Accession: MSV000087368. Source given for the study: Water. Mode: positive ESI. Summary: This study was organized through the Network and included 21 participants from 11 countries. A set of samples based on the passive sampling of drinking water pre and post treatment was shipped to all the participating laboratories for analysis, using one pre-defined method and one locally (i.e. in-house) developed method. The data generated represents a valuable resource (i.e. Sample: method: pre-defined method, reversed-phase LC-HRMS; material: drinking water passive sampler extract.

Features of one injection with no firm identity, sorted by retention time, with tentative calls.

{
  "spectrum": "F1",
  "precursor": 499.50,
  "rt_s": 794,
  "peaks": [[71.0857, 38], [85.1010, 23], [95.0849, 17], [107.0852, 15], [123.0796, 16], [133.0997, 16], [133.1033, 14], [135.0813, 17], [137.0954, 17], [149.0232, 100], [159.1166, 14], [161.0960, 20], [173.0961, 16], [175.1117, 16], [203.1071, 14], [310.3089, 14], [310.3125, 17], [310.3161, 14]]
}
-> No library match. Formula: undetermined. Small ions: 107.0852 C8H11+, 85.1010 C6H13+, 71.0857 C5H11+.

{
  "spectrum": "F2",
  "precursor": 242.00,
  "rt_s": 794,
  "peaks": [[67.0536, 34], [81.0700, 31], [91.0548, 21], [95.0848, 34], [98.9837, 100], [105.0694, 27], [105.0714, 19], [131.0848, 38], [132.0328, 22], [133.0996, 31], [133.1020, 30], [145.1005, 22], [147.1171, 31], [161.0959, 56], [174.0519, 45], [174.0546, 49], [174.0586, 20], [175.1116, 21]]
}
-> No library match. Formula: undetermined.

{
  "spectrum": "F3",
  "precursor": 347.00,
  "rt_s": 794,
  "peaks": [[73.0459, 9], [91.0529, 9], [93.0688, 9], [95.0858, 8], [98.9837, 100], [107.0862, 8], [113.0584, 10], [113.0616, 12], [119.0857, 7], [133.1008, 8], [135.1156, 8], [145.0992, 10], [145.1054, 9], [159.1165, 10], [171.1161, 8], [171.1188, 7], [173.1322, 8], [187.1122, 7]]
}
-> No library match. Formula: undetermined. Small ions: 119.0857 C9H11+, 95.0858 C7H11+.

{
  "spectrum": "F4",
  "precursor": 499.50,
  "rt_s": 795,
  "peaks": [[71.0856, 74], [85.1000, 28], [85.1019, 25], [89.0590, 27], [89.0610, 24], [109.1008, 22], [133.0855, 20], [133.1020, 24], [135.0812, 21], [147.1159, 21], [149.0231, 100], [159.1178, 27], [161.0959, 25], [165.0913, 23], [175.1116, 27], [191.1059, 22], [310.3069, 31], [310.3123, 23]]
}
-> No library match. Formula: undetermined. Small ions: 165.0913 C10H13O2+, 161.0959 C11H13O+, 149.0231 C8H5O3+, 109.1008 C8H13+, 71.0856 C5H11+. Commonly read as 149.0231 (phthalate), though other structures fit.

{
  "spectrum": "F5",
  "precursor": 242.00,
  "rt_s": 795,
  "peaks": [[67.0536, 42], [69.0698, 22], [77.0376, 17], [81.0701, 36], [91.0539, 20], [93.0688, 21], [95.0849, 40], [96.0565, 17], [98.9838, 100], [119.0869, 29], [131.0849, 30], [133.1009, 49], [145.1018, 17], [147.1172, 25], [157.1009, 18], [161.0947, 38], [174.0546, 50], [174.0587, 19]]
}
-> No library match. Formula: undetermined.

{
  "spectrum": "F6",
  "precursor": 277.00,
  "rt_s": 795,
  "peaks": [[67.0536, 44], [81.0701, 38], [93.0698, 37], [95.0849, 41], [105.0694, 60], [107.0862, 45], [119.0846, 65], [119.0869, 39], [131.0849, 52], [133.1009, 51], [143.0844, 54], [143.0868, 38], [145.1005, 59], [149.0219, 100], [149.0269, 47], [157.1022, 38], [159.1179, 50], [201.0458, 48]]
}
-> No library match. Formula: undetermined. Small ions: 93.0698 C7H9+.

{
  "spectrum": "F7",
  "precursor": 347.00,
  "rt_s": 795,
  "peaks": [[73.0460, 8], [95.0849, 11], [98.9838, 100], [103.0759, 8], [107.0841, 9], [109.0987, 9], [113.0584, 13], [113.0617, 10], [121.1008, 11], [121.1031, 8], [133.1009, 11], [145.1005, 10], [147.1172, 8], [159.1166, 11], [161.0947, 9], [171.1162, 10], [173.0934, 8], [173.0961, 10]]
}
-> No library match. Formula: undetermined. Small ions: 121.1008 C9H13+.

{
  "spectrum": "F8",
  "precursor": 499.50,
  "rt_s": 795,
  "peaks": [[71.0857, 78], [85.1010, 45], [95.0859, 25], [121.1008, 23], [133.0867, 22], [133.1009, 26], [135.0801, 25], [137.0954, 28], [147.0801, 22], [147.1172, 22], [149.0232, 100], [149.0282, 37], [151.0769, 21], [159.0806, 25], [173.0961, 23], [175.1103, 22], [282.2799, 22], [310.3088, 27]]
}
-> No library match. Formula: undetermined. Small ions: 149.0232 C8H5O3+, 147.1172 C11H15+, 121.1008 C9H13+, 95.0859 C7H11+, 85.1010 C6H13+, 71.0857 C5H11+. Commonly read as 149.0232 (phthalate), though other structures fit.

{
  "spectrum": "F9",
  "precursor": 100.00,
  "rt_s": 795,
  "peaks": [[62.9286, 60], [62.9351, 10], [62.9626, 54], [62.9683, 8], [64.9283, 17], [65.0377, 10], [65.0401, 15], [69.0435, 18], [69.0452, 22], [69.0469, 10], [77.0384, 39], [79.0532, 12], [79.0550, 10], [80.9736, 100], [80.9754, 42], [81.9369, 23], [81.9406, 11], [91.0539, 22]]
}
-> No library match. Formula: undetermined.

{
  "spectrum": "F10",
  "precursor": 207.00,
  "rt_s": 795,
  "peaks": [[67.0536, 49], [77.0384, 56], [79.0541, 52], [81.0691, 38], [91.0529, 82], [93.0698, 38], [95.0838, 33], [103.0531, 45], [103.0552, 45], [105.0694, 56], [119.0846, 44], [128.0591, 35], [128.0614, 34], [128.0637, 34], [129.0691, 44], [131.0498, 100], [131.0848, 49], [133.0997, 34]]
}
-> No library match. Formula: undetermined.

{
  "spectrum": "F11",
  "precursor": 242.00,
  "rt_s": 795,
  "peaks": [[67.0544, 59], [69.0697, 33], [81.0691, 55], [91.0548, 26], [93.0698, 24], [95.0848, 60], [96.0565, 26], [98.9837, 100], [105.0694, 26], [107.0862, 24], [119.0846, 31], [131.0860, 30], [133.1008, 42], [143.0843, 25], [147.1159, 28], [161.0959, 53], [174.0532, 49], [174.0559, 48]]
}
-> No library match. Formula: undetermined.

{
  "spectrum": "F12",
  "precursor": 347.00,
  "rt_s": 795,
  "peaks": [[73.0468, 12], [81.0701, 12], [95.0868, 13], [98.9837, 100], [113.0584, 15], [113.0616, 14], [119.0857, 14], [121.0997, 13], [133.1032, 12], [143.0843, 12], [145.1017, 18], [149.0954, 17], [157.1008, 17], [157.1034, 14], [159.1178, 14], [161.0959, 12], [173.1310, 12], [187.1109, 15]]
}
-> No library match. Formula: undetermined. Small ions: 119.0857 C9H11+, 81.0701 C6H9+.

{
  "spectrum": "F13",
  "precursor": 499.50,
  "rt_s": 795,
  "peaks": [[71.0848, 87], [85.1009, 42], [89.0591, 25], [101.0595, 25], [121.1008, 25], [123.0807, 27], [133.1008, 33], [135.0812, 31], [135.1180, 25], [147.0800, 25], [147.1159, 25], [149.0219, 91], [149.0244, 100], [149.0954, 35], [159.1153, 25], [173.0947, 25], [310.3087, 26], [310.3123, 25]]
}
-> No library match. Formula: undetermined. Small ions: 123.0807 C8H11O+, 101.0595 C5H9O2+, 85.1009 C6H13+.

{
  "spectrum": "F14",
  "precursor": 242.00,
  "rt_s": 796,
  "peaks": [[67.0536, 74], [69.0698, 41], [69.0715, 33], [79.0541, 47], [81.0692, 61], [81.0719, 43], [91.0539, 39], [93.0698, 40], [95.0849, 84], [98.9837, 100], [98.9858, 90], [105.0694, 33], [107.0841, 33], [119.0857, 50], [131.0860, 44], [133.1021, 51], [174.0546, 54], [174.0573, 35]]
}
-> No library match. Formula: undetermined.

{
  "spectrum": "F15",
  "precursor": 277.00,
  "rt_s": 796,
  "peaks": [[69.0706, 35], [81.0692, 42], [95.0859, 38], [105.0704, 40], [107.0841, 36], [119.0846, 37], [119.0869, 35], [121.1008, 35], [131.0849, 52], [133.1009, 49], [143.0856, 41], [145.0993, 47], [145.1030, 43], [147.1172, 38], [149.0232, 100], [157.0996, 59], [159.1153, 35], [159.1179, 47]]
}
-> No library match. Formula: undetermined. Small ions: 149.0232 C8H5O3+. Commonly read as 149.0232 (phthalate), though other structures fit.

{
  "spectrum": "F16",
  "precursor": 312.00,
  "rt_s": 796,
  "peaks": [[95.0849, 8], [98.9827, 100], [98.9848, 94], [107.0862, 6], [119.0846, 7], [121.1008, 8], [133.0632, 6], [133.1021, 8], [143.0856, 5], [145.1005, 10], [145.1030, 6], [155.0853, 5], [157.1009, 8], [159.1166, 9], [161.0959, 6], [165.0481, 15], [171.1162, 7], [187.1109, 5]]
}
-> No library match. Formula: undetermined.

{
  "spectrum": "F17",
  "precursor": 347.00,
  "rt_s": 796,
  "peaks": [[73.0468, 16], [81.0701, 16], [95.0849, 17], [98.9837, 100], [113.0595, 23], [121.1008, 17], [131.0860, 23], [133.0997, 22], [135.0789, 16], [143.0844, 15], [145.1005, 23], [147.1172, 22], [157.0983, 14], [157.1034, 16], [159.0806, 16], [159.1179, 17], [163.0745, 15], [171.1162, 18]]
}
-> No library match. Formula: undetermined. Small ions: 131.0860 C10H11+, 121.1008 C9H13+, 113.0595 C6H9O2+, 81.0701 C6H9+.

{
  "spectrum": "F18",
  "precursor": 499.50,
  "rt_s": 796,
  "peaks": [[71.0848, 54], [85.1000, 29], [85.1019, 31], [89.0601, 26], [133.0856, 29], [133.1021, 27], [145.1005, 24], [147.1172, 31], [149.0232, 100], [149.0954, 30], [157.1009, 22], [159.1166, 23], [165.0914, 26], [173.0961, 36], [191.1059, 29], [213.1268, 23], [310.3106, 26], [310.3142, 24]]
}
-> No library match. Formula: undetermined. Small ions: 165.0914 C10H13O2+, 149.0232 C8H5O3+, 147.1172 C11H15+, 89.0601 C4H9O2+. Commonly read as 149.0232 (phthalate), 89.0601 (polyethylene glycol unit), though other structures fit.

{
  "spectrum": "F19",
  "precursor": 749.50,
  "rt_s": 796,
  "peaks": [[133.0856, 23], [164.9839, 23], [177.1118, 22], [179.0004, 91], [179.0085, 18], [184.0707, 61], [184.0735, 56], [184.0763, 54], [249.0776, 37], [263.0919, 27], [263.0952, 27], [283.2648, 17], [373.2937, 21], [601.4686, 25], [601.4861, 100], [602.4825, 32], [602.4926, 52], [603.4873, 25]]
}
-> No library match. Formula: undetermined.

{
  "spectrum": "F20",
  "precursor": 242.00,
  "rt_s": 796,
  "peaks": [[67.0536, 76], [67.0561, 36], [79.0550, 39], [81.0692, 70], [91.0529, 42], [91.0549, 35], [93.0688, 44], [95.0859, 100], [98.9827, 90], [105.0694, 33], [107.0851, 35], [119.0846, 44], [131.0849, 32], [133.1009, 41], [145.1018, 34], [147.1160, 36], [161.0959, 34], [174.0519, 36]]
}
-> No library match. Formula: undetermined.

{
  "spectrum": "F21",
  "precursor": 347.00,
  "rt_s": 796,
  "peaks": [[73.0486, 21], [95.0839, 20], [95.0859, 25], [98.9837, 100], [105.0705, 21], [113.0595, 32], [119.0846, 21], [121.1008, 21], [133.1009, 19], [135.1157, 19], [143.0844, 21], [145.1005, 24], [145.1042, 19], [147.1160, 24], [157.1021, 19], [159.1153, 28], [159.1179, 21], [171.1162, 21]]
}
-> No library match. Formula: undetermined. Small ions: 121.1008 C9H13+, 113.0595 C6H9O2+, 95.0859 C7H11+.

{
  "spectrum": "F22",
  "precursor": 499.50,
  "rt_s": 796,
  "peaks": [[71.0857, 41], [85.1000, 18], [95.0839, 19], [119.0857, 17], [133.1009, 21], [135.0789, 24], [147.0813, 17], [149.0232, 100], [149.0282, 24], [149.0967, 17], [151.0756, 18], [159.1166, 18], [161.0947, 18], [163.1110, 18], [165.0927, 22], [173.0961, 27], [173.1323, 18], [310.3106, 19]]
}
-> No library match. Formula: undetermined. Small ions: 173.1323 C13H17+, 151.0756 C9H11O2+, 149.0967 C10H13O+, 149.0232 C8H5O3+, 119.0857 C9H11+, 71.0857 C5H11+. Commonly read as 149.0232 (phthalate), though other structures fit.

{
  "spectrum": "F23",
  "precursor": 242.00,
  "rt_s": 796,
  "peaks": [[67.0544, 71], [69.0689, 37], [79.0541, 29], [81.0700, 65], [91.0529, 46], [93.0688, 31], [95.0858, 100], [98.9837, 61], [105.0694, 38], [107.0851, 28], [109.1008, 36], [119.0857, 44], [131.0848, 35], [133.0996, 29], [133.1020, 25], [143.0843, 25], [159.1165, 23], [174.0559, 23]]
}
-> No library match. Formula: undetermined.

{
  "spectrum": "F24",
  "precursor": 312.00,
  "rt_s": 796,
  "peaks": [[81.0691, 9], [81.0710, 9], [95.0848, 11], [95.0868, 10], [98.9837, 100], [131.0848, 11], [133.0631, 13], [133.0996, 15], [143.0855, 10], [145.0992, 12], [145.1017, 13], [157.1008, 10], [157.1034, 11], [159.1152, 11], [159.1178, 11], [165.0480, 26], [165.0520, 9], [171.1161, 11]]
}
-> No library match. Formula: undetermined.

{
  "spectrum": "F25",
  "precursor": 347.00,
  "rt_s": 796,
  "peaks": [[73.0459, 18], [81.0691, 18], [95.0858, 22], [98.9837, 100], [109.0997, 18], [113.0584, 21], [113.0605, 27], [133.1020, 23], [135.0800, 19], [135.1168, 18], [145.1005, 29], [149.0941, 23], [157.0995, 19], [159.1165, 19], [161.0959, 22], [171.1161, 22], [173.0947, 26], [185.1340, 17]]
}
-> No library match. Formula: undetermined. Small ions: 135.1168 C10H15+, 95.0858 C7H11+.
